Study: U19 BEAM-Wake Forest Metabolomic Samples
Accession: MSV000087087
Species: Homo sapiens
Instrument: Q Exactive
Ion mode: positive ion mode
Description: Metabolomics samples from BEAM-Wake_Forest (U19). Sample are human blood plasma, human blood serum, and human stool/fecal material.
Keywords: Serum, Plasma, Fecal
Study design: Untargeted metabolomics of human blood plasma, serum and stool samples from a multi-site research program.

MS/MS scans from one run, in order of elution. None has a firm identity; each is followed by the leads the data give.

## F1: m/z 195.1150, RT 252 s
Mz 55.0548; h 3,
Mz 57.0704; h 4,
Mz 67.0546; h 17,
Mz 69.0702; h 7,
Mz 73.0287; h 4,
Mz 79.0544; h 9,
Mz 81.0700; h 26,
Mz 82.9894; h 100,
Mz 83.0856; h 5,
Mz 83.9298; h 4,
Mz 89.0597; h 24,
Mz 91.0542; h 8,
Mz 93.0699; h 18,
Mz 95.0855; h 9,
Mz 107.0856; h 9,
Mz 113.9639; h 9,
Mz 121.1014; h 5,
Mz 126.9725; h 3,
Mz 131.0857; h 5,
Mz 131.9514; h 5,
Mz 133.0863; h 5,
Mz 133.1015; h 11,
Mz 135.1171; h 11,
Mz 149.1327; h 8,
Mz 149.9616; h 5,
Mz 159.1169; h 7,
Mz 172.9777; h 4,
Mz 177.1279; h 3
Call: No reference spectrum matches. Candidate ion formulas, none certain: C8H20O3P+ (score 0.08, explains 68%). Small ions: 159.1169 C12H15+, 133.1015 C10H13+, 131.0857 C10H11+, 107.0856 C8H11+, 95.0855 C7H11+, 93.0699 C7H9+, 91.0542 C7H7+, 89.0597 C4H9O2+, 81.0700 C6H9+, 79.0544 C6H7+, 69.0702 C5H9+, 67.0546 C5H7+.

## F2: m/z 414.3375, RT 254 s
Mz 59.0497; h 4; annotation C3H7O+,
Mz 71.0495; h 5; annotation C4H7O+,
Mz 81.0701; h 7; annotation C6H9+,
Mz 83.0494; h 5; annotation C5H7O+,
Mz 89.0598; h 4,
Mz 93.0700; h 6; annotation C7H9+,
Mz 95.0492; h 4; annotation C6H7O+,
Mz 95.0856; h 7; annotation C7H11+,
Mz 99.0441; h 17; annotation C5H7O2+,
Mz 105.0701; h 5; annotation C8H9+,
Mz 107.0856; h 8; annotation C8H11+,
Mz 109.1014; h 5; annotation C8H13+,
Mz 118.0865; h 5; annotation C5H12NO2+,
Mz 119.0858; h 7; annotation C9H11+,
Mz 121.1014; h 5; annotation C9H13+,
Mz 123.0806; h 5; annotation C8H11O+,
Mz 133.1015; h 4; annotation C10H13+,
Mz 135.1171; h 4; annotation C10H15+,
Mz 145.1014; h 4; annotation C11H13+,
Mz 149.1326; h 4; annotation C11H17+,
Mz 151.1119; h 4; annotation C10H15O+,
Mz 161.1325; h 12; annotation C12H17+,
Mz 209.1177; h 8,
Mz 211.1333; h 4,
Mz 271.2052; h 9; annotation C19H27O+,
Mz 379.2481; h 4,
Mz 396.3267; h 8; annotation C27H42NO+ (H2O lost),
Mz 414.3369; h 100; annotation C27H44NO2+ precursor
Call: C27H44NO2+; most likely C27H43NO2 as [M+H]+. No structure assigned.
Structure candidates for C27H43NO2 [M+H]+, most likely first: 15% Solasodine, CC1CCC2(NC1)OC1CC3C4CC=C5CC(O)CCC5(C)C4CCC3(C)C1C2C; 5% CC1CCC2(NC1)OC1CC3C4CCC5CCC=C(O)C5(C)C4CCC3(C)C1C2C; 80% something else

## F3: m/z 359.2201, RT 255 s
Mz 81.0700; h 10; annotation C6H9+,
Mz 83.0494; h 4; annotation C5H7O+,
Mz 93.0699; h 8; annotation C7H9+,
Mz 95.0855; h 17; annotation C7H11+,
Mz 97.0649; h 4; annotation C6H9O+,
Mz 99.0441; h 6; annotation C5H7O2+,
Mz 99.0804; h 5; annotation C6H11O+,
Mz 105.0335; h 5; annotation C7H5O+,
Mz 107.0856; h 11; annotation C8H11+,
Mz 109.0649; h 6; annotation C7H9O+,
Mz 109.1013; h 9; annotation C8H13+,
Mz 111.0806; h 5; annotation C7H11O+,
Mz 119.0858; h 7; annotation C9H11+,
Mz 121.1014; h 7; annotation C9H13+,
Mz 123.0805; h 6; annotation C8H11O+,
Mz 125.0963; h 5; annotation C8H13O+,
Mz 141.0912; h 6; annotation C8H13O2+,
Mz 145.1012; h 5; annotation C11H13+,
Mz 147.1170; h 6; annotation C11H15+,
Mz 149.0597; h 14; annotation C9H9O2+,
Mz 149.0960; h 4; annotation C10H13O+,
Mz 153.0909; h 5; annotation C9H13O2+,
Mz 155.1069; h 6; annotation C9H15O2+,
Mz 163.0755; h 10; annotation C10H11O2+,
Mz 261.1849; h 4; annotation C17H25O2+ (C3H7NaO2 lost),
Mz 289.1801; h 6; annotation C18H25O3+ (C2H7NaO lost),
Mz 307.1902; h 6; annotation C18H27O4+ (C2H5Na lost),
Mz 359.2194; h 100; annotation C20H32NaO4+ precursor
Call: Best ion formula, uncertain: C20H32NaO4+.

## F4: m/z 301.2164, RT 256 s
Mz 67.0546; h 10; annotation C5H7+,
Mz 81.0700; h 29; annotation C6H9+,
Mz 89.0598; h 20,
Mz 93.0699; h 21; annotation C7H9+,
Mz 95.0856; h 33; annotation C7H11+,
Mz 97.0649; h 17; annotation C6H9O+,
Mz 97.1013; h 20; annotation C7H13+,
Mz 99.0441; h 15; annotation C5H7O2+,
Mz 105.0700; h 16; annotation C8H9+,
Mz 107.0856; h 17; annotation C8H11+,
Mz 109.1014; h 17; annotation C8H13+,
Mz 119.0857; h 21; annotation C9H11+,
Mz 121.1014; h 23; annotation C9H13+,
Mz 123.0806; h 10; annotation C8H11O+,
Mz 129.0548; h 10,
Mz 131.0859; h 10; annotation C10H11+,
Mz 133.1014; h 21; annotation C10H13+,
Mz 145.1015; h 16; annotation C11H13+,
Mz 147.1171; h 11; annotation C11H15+,
Mz 159.1167; h 32; annotation C12H15+,
Mz 187.1485; h 31; annotation C14H19+,
Mz 207.1382; h 16; annotation C13H19O2+ (C7H10 lost),
Mz 225.1488; h 17,
Mz 227.1798; h 13; annotation C17H23+ (C3H6O2 lost),
Mz 240.2321; h 100,
Mz 241.2361; h 17,
Mz 283.2060; h 11; annotation C20H27O+ (H2O lost),
Mz 301.2163; h 42; annotation C20H29O2+ precursor
Call: Composition C20H29O2+; not identified further.

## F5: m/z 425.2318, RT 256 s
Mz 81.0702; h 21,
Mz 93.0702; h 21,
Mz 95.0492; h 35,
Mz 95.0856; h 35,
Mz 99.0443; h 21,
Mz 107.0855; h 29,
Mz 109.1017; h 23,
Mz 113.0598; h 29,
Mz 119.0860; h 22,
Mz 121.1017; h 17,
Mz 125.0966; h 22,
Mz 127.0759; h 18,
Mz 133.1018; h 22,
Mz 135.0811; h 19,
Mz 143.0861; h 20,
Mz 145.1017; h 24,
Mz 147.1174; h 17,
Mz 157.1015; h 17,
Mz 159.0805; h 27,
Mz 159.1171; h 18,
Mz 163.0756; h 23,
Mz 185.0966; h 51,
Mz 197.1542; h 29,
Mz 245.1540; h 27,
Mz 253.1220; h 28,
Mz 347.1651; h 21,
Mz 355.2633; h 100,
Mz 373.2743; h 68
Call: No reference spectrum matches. No formula scored well. Small ions: 159.1171 C12H15+, 157.1015 C12H13+, 147.1174 C11H15+, 145.1017 C11H13+, 143.0861 C11H11+, 135.0811 C9H11O+, 133.1018 C10H13+, 127.0759 C7H11O2+, 125.0966 C8H13O+, 121.1017 C9H13+, 119.0860 C9H11+, 113.0598 C6H9O2+, 109.1017 C8H13+, 107.0855 C8H11+, 99.0443 C5H7O2+, 95.0856 C7H11+, 95.0492 C6H7O+, 93.0702 C7H9+, 81.0702 C6H9+.

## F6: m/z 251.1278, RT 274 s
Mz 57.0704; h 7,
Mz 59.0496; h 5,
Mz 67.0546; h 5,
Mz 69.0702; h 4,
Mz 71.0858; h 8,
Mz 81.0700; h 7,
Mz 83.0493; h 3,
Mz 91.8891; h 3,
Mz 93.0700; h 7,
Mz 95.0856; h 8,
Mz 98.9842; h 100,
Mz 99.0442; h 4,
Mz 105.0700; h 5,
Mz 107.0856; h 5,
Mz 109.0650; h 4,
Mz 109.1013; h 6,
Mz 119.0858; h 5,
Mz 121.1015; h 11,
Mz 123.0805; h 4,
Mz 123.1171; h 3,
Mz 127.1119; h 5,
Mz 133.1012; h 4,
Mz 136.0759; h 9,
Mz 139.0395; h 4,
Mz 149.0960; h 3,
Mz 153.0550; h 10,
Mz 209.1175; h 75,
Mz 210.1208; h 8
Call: C14H19O4+; most likely C14H18O4 as [M+H]+. No structure assigned. Much of the strong signal is not assigned to this ion.

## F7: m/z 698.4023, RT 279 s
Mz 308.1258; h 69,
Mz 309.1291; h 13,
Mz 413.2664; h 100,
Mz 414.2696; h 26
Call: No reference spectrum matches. Candidate ion formulas, none certain: C36H61NO10P+ (score 0.27, explains 100%).

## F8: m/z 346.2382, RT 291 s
Mz 57.0703; h 16; annotation C4H9+,
Mz 64.9778; h 19,
Mz 67.0545; h 20; annotation C5H7+,
Mz 79.0545; h 19; annotation C6H7+,
Mz 81.0701; h 29; annotation C6H9+,
Mz 93.0700; h 17; annotation C7H9+,
Mz 95.0855; h 47; annotation C7H11+,
Mz 97.1013; h 21; annotation C7H13+,
Mz 109.1014; h 28; annotation C8H13+,
Mz 111.0805; h 16; annotation C7H11O+,
Mz 121.1014; h 17; annotation C9H13+,
Mz 123.0442; h 100; annotation C7H7O2+,
Mz 125.0965; h 20; annotation C8H13O+,
Mz 133.1014; h 18; annotation C10H13+,
Mz 134.0966; h 40; annotation C9H12N+,
Mz 135.1169; h 16; annotation C10H15+,
Mz 139.1123; h 16; annotation C9H15O+,
Mz 165.0913; h 22; annotation C10H13O2+,
Mz 167.1067; h 17; annotation C10H15O2+,
Mz 183.1019; h 17; annotation C10H15O3+,
Mz 191.1070; h 18; annotation C12H15O2+,
Mz 209.1174; h 63; annotation C12H17O3+,
Mz 247.2057; h 16; annotation C17H27O+ (C4H5NO2 lost),
Mz 249.1485; h 38; annotation C15H21O3+ (C6H11N lost),
Mz 267.1590; h 67,
Mz 293.2115; h 28; annotation C18H29O3+ (C3H3N lost),
Mz 311.2213; h 22,
Mz 346.2381; h 71; annotation C21H32NO3+ precursor
Call: Best ion formula, uncertain: C21H32NO3+.

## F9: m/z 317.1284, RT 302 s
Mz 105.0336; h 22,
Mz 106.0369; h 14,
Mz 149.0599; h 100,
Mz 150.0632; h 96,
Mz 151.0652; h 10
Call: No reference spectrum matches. Candidate ion formulas, none certain: C12H21N4O4S+ (score 0.29, explains 100%).

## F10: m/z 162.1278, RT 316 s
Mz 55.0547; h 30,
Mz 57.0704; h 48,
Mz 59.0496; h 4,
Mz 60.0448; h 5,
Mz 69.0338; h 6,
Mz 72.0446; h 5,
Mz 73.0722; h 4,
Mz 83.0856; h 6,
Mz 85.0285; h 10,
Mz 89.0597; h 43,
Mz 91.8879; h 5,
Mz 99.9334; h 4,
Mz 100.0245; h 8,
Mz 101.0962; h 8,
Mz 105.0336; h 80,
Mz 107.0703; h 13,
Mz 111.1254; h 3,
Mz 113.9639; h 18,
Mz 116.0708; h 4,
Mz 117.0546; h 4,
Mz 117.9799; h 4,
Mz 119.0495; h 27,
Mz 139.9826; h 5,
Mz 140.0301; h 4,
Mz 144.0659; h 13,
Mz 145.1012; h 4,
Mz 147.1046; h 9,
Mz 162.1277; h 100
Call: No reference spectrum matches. No formula scored well. Small ions: 83.0856 C6H11+, 57.0704 C4H9+, 55.0547 C4H7+.

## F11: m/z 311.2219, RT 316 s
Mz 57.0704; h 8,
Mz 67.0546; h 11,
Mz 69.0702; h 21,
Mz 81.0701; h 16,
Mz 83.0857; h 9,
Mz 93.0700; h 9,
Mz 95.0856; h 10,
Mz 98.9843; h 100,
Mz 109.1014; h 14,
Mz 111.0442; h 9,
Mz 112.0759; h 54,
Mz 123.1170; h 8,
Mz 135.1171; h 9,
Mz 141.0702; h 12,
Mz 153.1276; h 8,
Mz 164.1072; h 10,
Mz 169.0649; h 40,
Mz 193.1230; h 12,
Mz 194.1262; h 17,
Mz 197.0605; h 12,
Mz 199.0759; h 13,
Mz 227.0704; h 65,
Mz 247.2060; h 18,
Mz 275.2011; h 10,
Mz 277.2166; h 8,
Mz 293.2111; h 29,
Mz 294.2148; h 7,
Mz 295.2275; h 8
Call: Best ion formula, uncertain: C18H31O4+. Much of the strong signal is not assigned to this ion.

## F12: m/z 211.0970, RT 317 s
Mz 57.0704; h 5; annotation C4H9+,
Mz 81.0699; h 4,
Mz 83.0857; h 3,
Mz 87.0442; h 7; annotation C4H7O2+,
Mz 88.0757; h 4,
Mz 89.0598; h 9; annotation C4H9O2+,
Mz 91.8895; h 3,
Mz 95.0493; h 3,
Mz 95.0856; h 5; annotation C7H11+,
Mz 96.0808; h 3,
Mz 98.9843; h 37,
Mz 99.0442; h 5; annotation C5H7O2+,
Mz 105.0337; h 49; annotation C7H5O+,
Mz 106.0368; h 3,
Mz 107.0856; h 3,
Mz 109.0650; h 3,
Mz 121.1015; h 4,
Mz 123.0808; h 3,
Mz 133.0865; h 3,
Mz 133.1015; h 5; annotation C10H13+ (CH2O4 lost),
Mz 135.1172; h 3,
Mz 139.1231; h 4,
Mz 141.1389; h 3,
Mz 149.0599; h 100; annotation C9H9O2+ (C2H6O2 lost),
Mz 150.0630; h 9,
Mz 151.1122; h 3,
Mz 167.1544; h 6,
Mz 195.1232; h 6
Call: C11H15O4+; most likely C11H14O4 as [M+H]+. No structure assigned.
Structure candidates for C11H14O4 [M+H]+, most likely first: 19% 2-(2-Hydroxyethoxy)ethyl benzoate, O=C(OCCOCCO)c1ccccc1; 81% something else

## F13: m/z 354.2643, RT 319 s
Mz 67.0546; h 11; annotation C5H7+,
Mz 71.0858; h 8; annotation C5H11+,
Mz 79.0545; h 6; annotation C6H7+,
Mz 82.9450; h 8,
Mz 89.0597; h 5,
Mz 90.9767; h 7,
Mz 93.0701; h 6; annotation C7H9+,
Mz 99.0806; h 6; annotation C6H11O+,
Mz 107.0856; h 10; annotation C8H11+,
Mz 109.1012; h 9; annotation C8H13+,
Mz 121.1014; h 5; annotation C9H13+,
Mz 125.0961; h 7; annotation C8H13O+,
Mz 131.0857; h 5; annotation C10H11+,
Mz 135.0806; h 6; annotation C9H11O+,
Mz 153.0910; h 6; annotation C9H13O2+,
Mz 165.0914; h 16; annotation C10H13O2+,
Mz 171.1017; h 14; annotation C9H15O3+,
Mz 177.1277; h 6; annotation C12H17O+,
Mz 179.1074; h 9; annotation C11H15O2+,
Mz 193.1230; h 53; annotation C12H17O2+,
Mz 194.1263; h 8,
Mz 245.1900; h 6; annotation C17H25O+,
Mz 263.2008; h 7; annotation C17H27O2+ (C3H9NO2 lost),
Mz 273.1858; h 5; annotation C18H25O2+ (C2H11NO2 lost),
Mz 291.1956; h 100; annotation C18H27O3+ (C2H9NO lost),
Mz 292.1991; h 12,
Mz 308.0050; h 5,
Mz 309.2073; h 8; annotation C18H29O4+ (C2H7N lost)
Call: C20H36NO4+; most likely C20H32O4 as [M+NH4]+. No structure assigned.

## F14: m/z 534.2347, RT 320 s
Mz 71.0859; h 4; annotation C5H11+,
Mz 73.0287; h 3,
Mz 74.0132; h 2,
Mz 82.8824; h 2,
Mz 87.0443; h 6; annotation C4H7O2+,
Mz 89.0598; h 15; annotation C4H9O2+,
Mz 105.0336; h 14; annotation C7H5O+,
Mz 107.0856; h 2,
Mz 113.0598; h 4,
Mz 121.0653; h 3,
Mz 133.0863; h 7; annotation C6H13O3+,
Mz 143.1770; h 2,
Mz 149.0599; h 100; annotation C9H9O2+,
Mz 150.0634; h 10,
Mz 151.8241; h 2,
Mz 177.1128; h 3,
Mz 193.0865; h 16; annotation C11H13O3+,
Mz 195.8670; h 2,
Mz 239.8192; h 3,
Mz 274.2278; h 2,
Mz 309.7232; h 2
Call: Best ion formula, uncertain: C27H36NO10+.
Structure candidates for C27H32O10 [M+NH4]+, most likely first: 14% O=C(CCCC(=O)OCCOCCOC(=O)c1ccccc1)OCCOCCOC(=O)c1ccccc1 (in silico); 86% something else

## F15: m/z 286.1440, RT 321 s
Mz 57.0703; h 7; annotation C4H9+,
Mz 69.0702; h 8; annotation C5H9+,
Mz 71.0858; h 7; annotation C5H11+,
Mz 81.0700; h 9; annotation C6H9+,
Mz 84.0809; h 6; annotation C5H10N+,
Mz 85.0649; h 6; annotation C5H9O+,
Mz 95.0855; h 6; annotation C7H11+,
Mz 109.1014; h 4,
Mz 112.0758; h 7; annotation C6H10NO+,
Mz 115.0545; h 3,
Mz 121.1013; h 4; annotation C9H13+,
Mz 123.1170; h 4,
Mz 135.0442; h 18; annotation C8H7O2+,
Mz 141.1278; h 12,
Mz 143.0492; h 4,
Mz 149.0963; h 3,
Mz 171.0440; h 4; annotation C11H7O2+,
Mz 173.0599; h 3,
Mz 201.0552; h 100; annotation C12H9O3+ (C5H11N lost),
Mz 202.0586; h 15,
Mz 233.1903; h 3,
Mz 251.2006; h 19,
Mz 252.2041; h 5,
Mz 264.8732; h 3,
Mz 268.2997; h 17,
Mz 269.2111; h 9,
Mz 269.3035; h 5,
Mz 286.1439; h 79; annotation C17H20NO3+ precursor
Call: Composition C17H20NO3+; not identified further. A better scan would help confirm this.
